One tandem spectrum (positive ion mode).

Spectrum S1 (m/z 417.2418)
ms2 = [(86.0957, 43, "C5H12N+"), (110.0690, 16), (116.0703, 21, "C5H10NO2+"), (129.0642, 16), (129.1031, 13, "C6H13N2O+"), (130.0492, 12, "C5H8NO3+"), (143.1169, 16, "C7H15N2O+"), (155.1155, 17), (156.1141, 16), (158.0943, 17), (173.1276, 20, "C8H17N2O2+"), (175.1169, 100), (183.1126, 20, "C9H15N2O2+"), (185.0926, 14, "C8H13N2O3+"), (185.1618, 12), (187.1105, 26, "C13H15O+"), (188.0640, 12), (189.0888, 16, "C8H9N6+"), (197.1260, 20, "C8H15N5O+•"), (226.1305, 13), (227.0961, 12), (417.2448, 21, "C17H33N6O6+ precursor")]
ID: Best ion formula, uncertain: C17H33N6O6+. This scan alone may not settle the call. Confidence 0.74. It comes off at 140 s.

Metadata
Source: Mus musculus
Mass spectrometer: maXis
Study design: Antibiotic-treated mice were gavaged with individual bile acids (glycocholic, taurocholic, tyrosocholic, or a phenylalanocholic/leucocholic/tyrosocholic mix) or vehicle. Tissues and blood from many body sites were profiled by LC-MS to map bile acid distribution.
Extract: methanol-water (7:3)
Material: duodenum
Health: healthy
Method: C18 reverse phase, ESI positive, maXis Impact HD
Treatment: gavage of phenylalanocholic, leucocholic and tyrosocholic acid mix
Background: antibiotic treated (ampicillin, vancomycin, neomycin, metronidazole)
Title: Antibiotic Mice All Tissue
Accession: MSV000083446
